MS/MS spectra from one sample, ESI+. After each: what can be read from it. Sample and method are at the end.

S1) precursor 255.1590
> 15 %: 109.101 [C8H13+ loss of C6H10O4], 129.070 [C10H9+ loss of C4H14O4], 143.085 [C11H11+ loss of C3H12O4], 149.133 [C11H17+ loss of C3H6O4], 157.101 [C12H13+ loss of C2H10O4], 171.117 [C13H15+ loss of CH8O4], 185.133, 195.118, 195.138 [C12H19O2+ loss of C2H4O2], 213.164, 237.164
≤ 15 %: 57.034 [C3H5O+ loss of C11H18O3], 57.070 [C4H9+ loss of C10H14O4], 81.070 [C6H9+ loss of C8H14O4], 95.086 [C7H11+ loss of C7H12O4], 99.080 [C6H11O+ loss of C8H12O3], 137.096 [C9H13O+ loss of C5H10O3], 139.075 [C8H11O2+ loss of C6H12O2], 151.148 [C11H19+ loss of C3H4O4], 167.143 [C11H19O+ loss of C3H4O3], 169.101 [C13H13+ loss of CH10O4], 173.133 [C13H17+ loss of CH6O4], 181.101, 183.117 [C14H15+ loss of H8O4], 185.097 [C13H13O+ loss of CH10O3], 199.112, 199.148, 211.148
Result: Best ion formula, uncertain: C14H23O4+. Confidence 0.71. Observed at 290 s.

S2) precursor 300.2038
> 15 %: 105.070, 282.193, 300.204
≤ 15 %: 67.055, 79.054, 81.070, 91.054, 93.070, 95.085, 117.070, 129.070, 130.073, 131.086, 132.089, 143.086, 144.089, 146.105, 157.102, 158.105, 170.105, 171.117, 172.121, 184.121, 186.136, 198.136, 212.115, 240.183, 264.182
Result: Composition C20H27O2+; not identified further. The selected precursor is its M+1 isotope peak. Observed at 294 s.

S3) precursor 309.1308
> 15 %: 67.055 [C5H7+], 69.070 [C5H9+], 79.054 [C6H7+], 81.034 [C5H5O+], 81.070 [C6H9+], 93.070 [C7H9+], 95.049 [C6H7O+], 133.101 [C10H13+ loss of C4H9NaO6], 151.112 [C10H15O+ loss of C4H7NaO5], 291.195, 309.131 [C14H22NaO6+ (precursor)]
≤ 15 %: 53.039 [C4H5+], 55.055, 83.049 [C5H7O+], 91.054 [C7H7+], 95.086 [C7H11+], 97.065 [C6H9O+], 105.070 [C8H9+], 107.085 [C8H11+], 109.065 [C7H9O+], 109.101 [C8H13+], 123.080 [C8H11O+ loss of C6H11NaO5], 123.117 [C9H15+ loss of C5H7NaO6], 125.060, 131.086 [C10H11+ loss of C4H11NaO6], 143.070 [C7H11O3+ loss of C7H11NaO3], 147.117, 273.186
Result: Best ion formula, uncertain: C14H22NaO6+. This ion alone may not settle the call. Confidence 0.82. Observed at 294 s.

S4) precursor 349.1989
> 15 %: 95.086 [C7H11+], 183.063 [C7H12NaO4+ loss of C11H18O], 349.199 [C18H30NaO5+ (precursor)]
≤ 15 %: 67.055 [C5H7+], 71.049 [C4H7O+], 71.086 [C5H11+], 79.054 [C6H7+], 81.070 [C6H9+], 91.054 [C7H7+], 93.070 [C7H9+], 97.065 [C6H9O+], 101.060 [C5H9O2+], 105.070 [C8H9+], 107.049 [C7H7O+], 109.101 [C8H13+], 117.070 [C9H9+], 119.086 [C9H11+], 121.065 [C8H9O+], 129.070 [C10H9+], 137.096 [C9H13O+], 139.076 [C8H11O2+], 155.107 [C9H15O2+ loss of C9H15NaO3], 167.070 [C9H11O3+ loss of C9H19NaO2], 191.143 [C13H19O+ loss of C5H11NaO4], 209.079 [C9H14NaO4+ loss of C9H16O], 299.200, 313.178, 331.189 [C18H28NaO4+ loss of H2O]
Result: Best ion formula, uncertain: C18H30NaO5+. Confidence 0.55. Observed at 297 s.

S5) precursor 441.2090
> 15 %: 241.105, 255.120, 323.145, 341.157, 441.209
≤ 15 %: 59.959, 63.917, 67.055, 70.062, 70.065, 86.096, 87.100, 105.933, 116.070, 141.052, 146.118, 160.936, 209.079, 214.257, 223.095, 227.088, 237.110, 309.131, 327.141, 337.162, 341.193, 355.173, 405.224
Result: Small ions: 116.070 C5H10NO2+, 86.096 C5H12N+, 70.065 C4H8N+, 67.055 C5H7+. Commonly read as 86.096 (leucine or isoleucine immonium), 70.065 (proline immonium), though other structures fit. No confident formula. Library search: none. Observed at 298 s.

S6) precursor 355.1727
> 15 %: 237.110 [C11H18NaO4+ loss of C5H10O3], 241.105 [C10H18NaO5+ loss of C6H10O2], 355.173 [C16H28NaO7+ (precursor)]
≤ 15 %: 70.065, 81.070, 86.060, 93.070, 98.060, 98.097, 105.070, 112.076, 117.070 [C9H9+], 119.085 [C9H11+], 124.076, 129.070, 131.085 [C10H11+], 138.091, 141.052 [C5H10NaO3+], 143.085, 145.101 [C11H13+], 157.101 [C12H13+ loss of C4H15NaO7], 159.117 [C12H15+ loss of C4H13NaO7], 171.117, 185.133 [C14H17+ loss of C2H11NaO7], 230.154, 270.185, 273.185, 337.177
Result: C16H28NaO7+; most likely C16H28O7 as [M+Na]+. No structure assigned. Confidence 0.76. Observed at 299 s.
Ranked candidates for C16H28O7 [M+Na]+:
  0.17 COC(=O)C(OC(=O)C(OC(=O)C(O)C(C)C)C(C)C)C(C)C
  0.83 other

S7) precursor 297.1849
> 15 %: 81.070 [C6H9+], 100.112, 146.118, 181.101 [C14H13+ loss of C6H12O2], 195.116 [C15H15+ loss of C5H10O2], 237.164 [C18H21+ loss of C2H4O2], 279.176, 297.184 [C20H25O2+ (precursor)]
≤ 15 %: 67.055 [C5H7+], 69.070 [C5H9+], 93.070 [C7H9+], 95.086 [C7H11+], 105.070 [C8H9+ loss of C12H16O2], 107.085 [C8H11+ loss of C12H14O2], 109.102 [C8H13+ loss of C12H12O2], 121.101 [C9H13+ loss of C11H12O2], 129.070 [C10H9+ loss of C10H16O2], 131.086 [C10H11+ loss of C10H14O2], 141.070 [C11H9+ loss of C9H16O2], 149.133 [C11H17+ loss of C9H8O2], 155.086 [C12H11+ loss of C8H14O2], 157.101 [C12H13+ loss of C8H12O2], 166.159, 169.101 [C13H13+ loss of C7H12O2], 183.117 [C14H15+ loss of C6H10O2], 213.127 [C15H17O+ loss of C5H8O], 251.180 [C19H23+ loss of CH2O2], 261.164 [C20H21+ loss of 2 H2O]
Result: Best ion formula, uncertain: C20H25O2+. Confidence 0.86. Observed at 300 s.

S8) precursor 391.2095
> 15 %: 329.209 [C19H30NaO3+ loss of CH2O3], 373.198 [C20H30NaO5+ loss of H2O], 391.208 [C20H32NaO6+ (precursor)]
≤ 15 %: 58.006, 65.065, 79.054 [C6H7+], 85.013, 91.054 [C7H7+], 93.070 [C7H9+], 95.086 [C7H11+], 105.070 [C8H9+], 107.050 [C7H7O+], 117.070 [C9H9+], 121.065 [C8H9O+], 131.085 [C10H11+], 149.024 [C8H5O3+], 191.068 [C9H12NaO3+], 218.192, 219.194, 276.196, 277.198, 316.660
Result: Best ion formula, uncertain: C20H32NaO6+. Confidence 0.83. Observed at 302 s.

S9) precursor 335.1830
> 15 %: 107.049 [C7H7O+], 335.183 [C17H28NaO5+ (precursor)]
≤ 15 %: 67.055 [C5H7+], 69.070 [C5H9+], 71.049 [C4H7O+], 79.054 [C6H7+], 81.070 [C6H9+], 91.054 [C7H7+], 93.070 [C7H9+], 95.049 [C6H7O+], 95.086 [C7H11+], 105.070 [C8H9+], 113.096 [C7H13O+], 117.070 [C9H9+], 119.086 [C9H11+], 121.065 [C8H9O+], 133.101 [C10H13+], 143.086 [C11H11+ loss of C6H17NaO5], 145.065 [C10H9O+ loss of C7H19NaO4], 147.080 [C10H11O+ loss of C7H17NaO4], 151.112 [C10H15O+ loss of C7H13NaO4], 161.096 [C11H13O+ loss of C6H15NaO4], 171.081 [C12H11O+ loss of C5H17NaO4], 179.107 [C11H15O2+ loss of C6H13NaO3], 189.091, 207.102 [C12H15O3+ loss of C5H13NaO2], 299.201, 317.211
Result: Best ion formula, uncertain: C17H28NaO5+. This ion alone may not settle the call. Confidence 0.82. Observed at 303 s.

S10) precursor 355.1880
> 15 %: 98.060, 98.097, 124.076, 159.117 [C12H15+ loss of C8H13NaO4], 185.133 [C14H17+ loss of C6H11NaO4], 270.186, 337.178 [C20H26NaO3+ loss of H2O], 355.188 [C20H28NaO4+ (precursor)]
≤ 15 %: 69.070 [C5H9+], 81.070 [C6H9+], 86.060, 91.054 [C7H7+], 93.070 [C7H9+], 95.049 [C6H7O+], 100.112, 105.070 [C8H9+], 107.086 [C8H11+], 112.076, 119.086 [C9H11+], 129.070 [C10H9+], 138.092, 143.086 [C11H11+], 147.081 [C10H11O+], 151.112 [C10H15O+], 157.101 [C12H13+ loss of C8H15NaO4], 166.123, 171.114, 209.128
Result: Best ion formula, uncertain: C20H28NaO4+. Confidence 0.69. Observed at 307 s.
Ranked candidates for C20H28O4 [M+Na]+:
  0.14 PGB3 (LMFA03010141), CCC=CCC(O)C=CC1=C(CC=CCCCC(=O)O)C(=O)CC1
  0.86 other

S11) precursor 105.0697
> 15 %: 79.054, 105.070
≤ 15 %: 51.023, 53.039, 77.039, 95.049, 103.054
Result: Composition C8H9+; not identified further. Observed at 307 s.

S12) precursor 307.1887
> 15 %: 289.216, 307.188 [C16H28NaO4+ (precursor)]
≤ 15 %: 71.086 [C5H11+], 79.054 [C6H7+], 81.070 [C6H9+], 93.070 [C7H9+], 95.085 [C7H11+], 97.065 [C6H9O+], 99.080 [C6H11O+], 105.070 [C8H9+], 107.049 [C7H7O+], 119.085 [C9H11+ loss of C7H17NaO4], 121.065 [C8H9O+ loss of C8H19NaO3], 121.101 [C9H13+ loss of C7H15NaO4], 123.080 [C8H11O+ loss of C8H17NaO3], 131.085 [C10H11+ loss of C6H17NaO4], 133.102 [C10H13+ loss of C6H15NaO4], 135.081 [C9H11O+ loss of C7H17NaO3], 137.096 [C9H13O+ loss of C7H15NaO3], 139.075 [C8H11O2+ loss of C8H17NaO2], 145.101 [C11H13+ loss of C5H15NaO4], 151.112 [C10H15O+ loss of C6H13NaO3], 153.051 [C6H10NaO3+ loss of C10H18O], 173.096, 191.107, 261.221, 271.169, 289.180
Result: Best ion formula, uncertain: C16H28NaO4+. This scan alone may not settle the call. Confidence 0.79. Observed at 309 s.

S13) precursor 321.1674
> 15 %: 321.167 [C16H26NaO5+ (precursor)]
≤ 15 %: 55.018 [C3H3O+], 57.070 [C4H9+], 62.049, 67.055 [C5H7+], 71.086 [C5H11+], 79.054 [C6H7+], 81.070 [C6H9+], 91.054 [C7H7+], 93.070 [C7H9+], 95.085 [C7H11+], 97.065 [C6H9O+], 100.112, 105.070 [C8H9+], 107.049 [C7H7O+], 107.086 [C8H11+], 109.064 [C7H9O+], 119.085 [C9H11+], 121.102 [C9H13+], 129.054, 133.101 [C10H13+ loss of C6H13NaO5], 151.112 [C10H15O+ loss of C6H11NaO4], 177.127 [C12H17O+ loss of C4H9NaO4], 303.230
Result: C16H26NaO5+; most likely C16H26O5 as [M+Na]+. No structure assigned. This scan alone may not settle the call. Confidence 0.85. Observed at 309 s.
Ranked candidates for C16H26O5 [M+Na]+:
  0.08 CC1CCC2C(C)C(O)OC3OC4(C)CCC1C32COO4
  0.05 Artemether, COC1OC2OC3(C)CCC4C(C)CCC(C1C)C24OO3
  0.87 other

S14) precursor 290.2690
> 15 %: 242.248 [C15H32NO+ loss of CH4O2], 290.269 [C16H36NO3+ (precursor)]
≤ 15 %: 56.050 [C3H6N+], 57.034 [C3H5O+], 57.070 [C4H9+], 58.066 [C3H8N+], 67.055 [C5H7+], 71.086 [C5H11+], 74.060 [C3H8NO+], 81.070 [C6H9+], 86.060 [C4H8NO+], 88.076 [C4H10NO+], 91.054 [C7H7+ loss of C9H29NO3], 119.085 [C9H11+ loss of C7H25NO3], 120.089, 122.081 [C4H12NO3+ loss of C12H24], 129.070, 136.083, 146.105, 148.083, 159.080, 160.084, 173.096, 174.099, 216.147, 234.158, 244.178, 272.172
Result: Best ion formula, uncertain: C16H36NO3+. Confidence 0.66. Observed at 311 s.

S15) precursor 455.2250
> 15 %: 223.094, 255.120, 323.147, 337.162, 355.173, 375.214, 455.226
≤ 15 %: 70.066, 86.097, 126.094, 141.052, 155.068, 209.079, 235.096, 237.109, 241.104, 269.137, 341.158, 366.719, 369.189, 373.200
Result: Small ions: 86.097 C5H12N+, 70.066 C4H8N+. No confident formula. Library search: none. Observed at 317 s.

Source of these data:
Source given for the study: environmental samples
Mass spectrometer: Q Exactive
Preparation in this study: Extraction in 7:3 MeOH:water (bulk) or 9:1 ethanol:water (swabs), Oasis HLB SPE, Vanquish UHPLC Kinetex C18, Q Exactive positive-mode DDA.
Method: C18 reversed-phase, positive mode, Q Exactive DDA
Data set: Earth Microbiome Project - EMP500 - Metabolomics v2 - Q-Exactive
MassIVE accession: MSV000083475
